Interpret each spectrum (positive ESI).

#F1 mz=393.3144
393.315 28 precursor
375.304 18 C28H39+ loss of H2O
337.204 4
323.112 12
268.181 5
267.174 10 C19H23O+
265.158 5 C19H21O+
251.179 7 C19H23+
250.169 4
249.164 12 C19H21+
225.163 21 C17H21+
223.147 5 C17H19+
213.163 33 C16H21+
211.148 4 C16H19+
209.132 4 C16H17+
199.148 6 C15H19+
196.134 5
195.122 9
182.117 100
170.117 11
168.102 4
161.132 7 C12H17+
157.101 9 C12H13+
155.085 5 C12H11+
150.027 7
149.023 13
143.085 15 C11H11+
133.086 4
109.101 5 C8H13+
95.085 7 C7H11+
89.060 9
83.085 12 C6H11+
81.070 7 C6H9+
71.085 5 C5H11+
69.070 33 C5H9+
57.070 12 C4H9+
Result: Ion formula C28H41O+; adduct and structure open. This scan alone may not settle the call. tR 7.6 min.

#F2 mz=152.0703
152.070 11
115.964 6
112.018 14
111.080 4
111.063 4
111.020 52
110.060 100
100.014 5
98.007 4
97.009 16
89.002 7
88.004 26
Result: C8H10NO2+; most likely C8H9NO2 as [M+H]+. No structure assigned. tR 7.5 min.

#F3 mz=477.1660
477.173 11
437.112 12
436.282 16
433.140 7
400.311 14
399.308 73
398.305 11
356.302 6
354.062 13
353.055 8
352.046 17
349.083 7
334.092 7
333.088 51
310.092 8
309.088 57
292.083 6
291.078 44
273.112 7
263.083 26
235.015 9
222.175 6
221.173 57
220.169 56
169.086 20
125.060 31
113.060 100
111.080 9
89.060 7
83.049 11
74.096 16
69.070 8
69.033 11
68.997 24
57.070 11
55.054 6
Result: Fragments with one fitting formula: 125.060 C7H9O2+, 113.060 C6H9O2+, 111.080 C7H11O+, 89.060 C4H9O2+, 83.049 C5H7O+, 74.096 C4H12N+, 69.070 C5H9+, 69.033 C4H5O+, 57.070 C4H9+, 55.054 C4H7+. Formula: undetermined. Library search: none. tR 7.5 min.

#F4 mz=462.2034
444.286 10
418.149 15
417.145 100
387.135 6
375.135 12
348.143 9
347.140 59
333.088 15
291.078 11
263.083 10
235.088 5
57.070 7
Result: Precursor loses C2H7N to 417.145. Fragments with one fitting formula: 57.070 C4H9+. Ranked ion formulas (unconfirmed): C24H33NO6P+ (81% of fragment height). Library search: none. tR 7.7 min.

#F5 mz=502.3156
462.297 47 C27H42O6+•
444.286 8
189.112 15 C9H17O4+
171.101 20 C9H15O3+
153.091 11 C9H13O2+
149.096 30 C10H13O+
134.104 6
133.101 100 C10H13+
127.075 6 C7H11O2+
111.080 9 C7H11O+
109.065 4 C7H9O+
91.054 7 C7H7+ benzyl/tropylium
85.065 11 C5H9O+
57.070 4 C4H9+
Result: [M+NH4]+ of C29H40O6, probably CCCc1ccc(C2OC(C(O)CO)C3OC(c4ccc(CCC)cc4)OC(CCC)C3O2)cc1. tR 7.6 min.
Ranked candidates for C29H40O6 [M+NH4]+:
- CCCc1ccc(C2OC(C(O)CO)C3OC(c4ccc(CCC)cc4)OC(CCC)C3O2)cc1 (0.80)
- none of these (0.20)

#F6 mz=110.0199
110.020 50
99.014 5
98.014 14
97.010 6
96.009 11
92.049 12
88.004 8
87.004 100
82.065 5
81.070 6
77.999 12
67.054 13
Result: Probably not a sample metabolite as such: magnesium adduct ion, MgC2H4N3O+. This scan alone may not settle the call. tR 7.6 min.

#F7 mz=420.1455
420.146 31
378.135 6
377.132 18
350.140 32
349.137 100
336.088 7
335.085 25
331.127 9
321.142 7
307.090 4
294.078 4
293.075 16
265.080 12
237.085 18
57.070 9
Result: Fragments with one fitting formula: 57.070 C4H9+. Formula: undetermined. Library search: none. tR 7.7 min.

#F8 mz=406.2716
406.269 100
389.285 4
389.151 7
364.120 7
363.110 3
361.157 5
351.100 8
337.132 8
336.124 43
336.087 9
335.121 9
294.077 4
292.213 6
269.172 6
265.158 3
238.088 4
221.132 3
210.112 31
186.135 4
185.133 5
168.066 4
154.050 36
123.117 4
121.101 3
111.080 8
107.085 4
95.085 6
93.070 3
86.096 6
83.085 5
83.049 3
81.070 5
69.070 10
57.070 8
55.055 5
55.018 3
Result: Fragments with one fitting formula: 168.066 C8H10NO3+, 154.050 C7H8NO3+, 123.117 C9H15+, 121.101 C9H13+, 111.080 C7H11O+, 107.085 C8H11+, 95.085 C7H11+, 93.070 C7H9+, 86.096 C5H12N+, 83.085 C6H11+, 83.049 C5H7O+, 81.070 C6H9+, 69.070 C5H9+, 57.070 C4H9+, 55.055 C4H7+, 55.018 C3H3O+. Formula: undetermined. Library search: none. tR 7.5 min.

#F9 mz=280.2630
280.263 77 precursor
263.236 93 C18H31O+ loss of NH3
245.226 62 C18H29+ loss of H2O + NH3
179.179 12 C13H23+
175.148 17
165.164 15 C12H21+
163.148 21 C12H19+
161.132 21
151.148 16 C11H19+
149.132 21 C11H17+
147.116 24 C11H15+
142.122 12 C8H16NO+
137.132 19 C10H17+
135.117 25 C10H15+
133.101 24 C10H13+
128.107 19 C7H14NO+
123.117 42 C9H15+
121.101 28 C9H13+
119.085 17 C9H11+
114.091 23 C6H12NO+
111.117 17 C8H15+
111.080 14 C7H11O+
109.101 72 C8H13+
107.085 19 C8H11+
100.075 19 C5H10NO+
97.101 51 C7H13+
97.065 14 C6H9O+
95.085 100 C7H11+
93.070 20 C7H9+
83.085 62 C6H11+
81.070 89 C6H9+
71.085 13 C5H11+
69.070 64 C5H9+
67.054 44 C5H7+
57.070 24 C4H9+
55.054 28 C4H7+
Result: A weak lead: FA 18:2 amide, C18H33NO, [M+H]+. tR 7.4 min.

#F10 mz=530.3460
189.112 21 C9H17O4+
171.101 20 C9H15O3+
153.091 10 C9H13O2+
149.096 23 C10H13O+
134.104 6
133.101 100 C10H13+
127.075 5 C7H11O2+
111.080 9 C7H11O+
91.054 6 C7H7+
85.065 11 C5H9O+
73.028 5 C3H5O2+
57.070 5 C4H9+
Result: C31H48NO6+; most likely C31H44O6 as [M+NH4]+. No structure assigned. tR 7.6 min.

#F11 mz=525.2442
525.243 6 precursor
502.224 4
485.152 7
484.156 8
483.154 12
426.199 4
425.195 39 C25H29O6+
412.157 9
410.141 4
397.163 7 C23H25O6+
373.164 5 C21H25O6+
368.078 5
355.153 6 C21H23O5+
353.174 7 C22H25O4+
327.159 5 C20H23O4+
316.125 9
315.122 100 C18H19O5+
314.114 6
313.107 5 C18H17O5+
297.111 13 C18H17O4+
269.117 12 C17H17O3+
111.080 69 C7H11O+
83.049 11 C5H7O+
69.033 11 C4H5O+
55.054 8 C4H7+
55.018 30 C3H3O+
Result: Tentative composition C28H38NaO8+. tR 7.7 min.

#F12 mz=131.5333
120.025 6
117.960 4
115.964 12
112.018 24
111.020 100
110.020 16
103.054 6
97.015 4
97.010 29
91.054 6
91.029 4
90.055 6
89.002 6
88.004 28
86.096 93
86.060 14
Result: Formula: undetermined. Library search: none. tR 7.5 min.

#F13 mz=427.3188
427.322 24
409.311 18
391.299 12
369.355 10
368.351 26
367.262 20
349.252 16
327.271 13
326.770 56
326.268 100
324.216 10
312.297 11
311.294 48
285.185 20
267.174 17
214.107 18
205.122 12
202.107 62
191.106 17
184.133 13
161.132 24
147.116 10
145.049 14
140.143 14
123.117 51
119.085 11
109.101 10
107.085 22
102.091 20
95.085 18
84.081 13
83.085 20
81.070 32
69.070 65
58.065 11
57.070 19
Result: Precursor loses 2 H2O to 391.299. Fragments with one fitting formula: 161.132 C12H17+, 147.116 C11H15+, 140.143 C9H18N+, 123.117 C9H15+, 119.085 C9H11+, 109.101 C8H13+, 107.085 C8H11+, 102.091 C5H12NO+, 95.085 C7H11+, 84.081 C5H10N+, 83.085 C6H11+, 81.070 C6H9+, 69.070 C5H9+, 58.065 C3H8N+, 57.070 C4H9+. Formula: undetermined. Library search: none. tR 7.7 min.

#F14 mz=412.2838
412.283 63 precursor
395.276 6
394.273 29 C26H36NO2+ loss of H2O
384.289 10 C25H38NO2+ loss of CO
243.174 4 C17H23O+
231.174 9 C16H23O+
225.163 10 C17H21+
224.164 6 C13H22NO2+
217.195 8 C16H25+
215.110 6
214.107 100
213.163 15 C16H21+
201.163 5 C15H21+
196.133 7 C11H18NO2+
196.096 11 C10H14NO3+
183.120 4
182.117 72 C10H16NO2+
170.117 18 C9H16NO2+
147.117 5 C11H15+
143.085 9 C11H11+
119.085 5 C9H11+
109.101 5 C8H13+
97.065 4 C6H9O+
95.085 4 C7H11+
Result: Ion formula C26H38NO3+; adduct and structure open. Class: Prenol lipids. tR 7.4 min.

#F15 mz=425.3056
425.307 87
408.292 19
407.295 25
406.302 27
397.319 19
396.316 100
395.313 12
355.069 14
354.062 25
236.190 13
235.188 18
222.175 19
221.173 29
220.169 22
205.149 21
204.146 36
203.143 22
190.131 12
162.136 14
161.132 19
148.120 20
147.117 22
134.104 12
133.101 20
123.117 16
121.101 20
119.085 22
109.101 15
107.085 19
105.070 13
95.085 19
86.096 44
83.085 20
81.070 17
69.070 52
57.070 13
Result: Precursor loses H2O to 407.295. Fragments with one fitting formula: 161.132 C12H17+, 147.117 C11H15+, 133.101 C10H13+, 123.117 C9H15+, 121.101 C9H13+, 119.085 C9H11+, 109.101 C8H13+, 107.085 C8H11+, 105.070 C8H9+, 95.085 C7H11+, 86.096 C5H12N+, 83.085 C6H11+, 81.070 C6H9+, 69.070 C5H9+, 57.070 C4H9+. Formula: undetermined. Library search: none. tR 7.4 min.

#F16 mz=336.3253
336.325 42 precursor
320.302 9
319.299 62 C22H39O+ loss of NH3
307.096 36
301.288 31 C22H37+ loss of H2O + NH3
175.148 13 C13H19+
161.132 16 C12H17+
149.132 13 C11H17+
147.117 21 C11H15+
137.132 14 C10H17+
135.117 25 C10H15+
133.101 21 C10H13+
123.117 36 C9H15+
121.101 27 C9H13+
119.085 17 C9H11+
114.091 12 C6H12NO+
111.117 16 C8H15+
111.080 11 C7H11O+
109.101 61 C8H13+
107.085 22 C8H11+
105.070 13 C8H9+
100.076 12 C5H10NO+
97.101 51 C7H13+
97.065 11 C6H9O+
95.085 100 C7H11+
93.070 21 C7H9+
91.054 11 C7H7+
83.085 65 C6H11+
81.070 97 C6H9+
79.054 12 C6H7+
71.085 16 C5H11+
69.070 68 C5H9+
67.054 57 C5H7+
57.070 26 C4H9+
57.034 12 C3H5O+
55.054 34 C4H7+
Result: A weak lead: FA 22:2 amide, C22H41NO, [M+H]+. tR 7.5 min.

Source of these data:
Species: Alternaria
Acquired on: Q Exactive
Study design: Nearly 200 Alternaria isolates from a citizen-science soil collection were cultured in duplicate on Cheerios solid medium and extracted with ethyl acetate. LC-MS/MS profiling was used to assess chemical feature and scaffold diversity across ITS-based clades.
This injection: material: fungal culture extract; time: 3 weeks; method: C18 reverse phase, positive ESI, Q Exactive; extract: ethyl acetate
Dataset: Chemical and Genetic Fungal Diversity
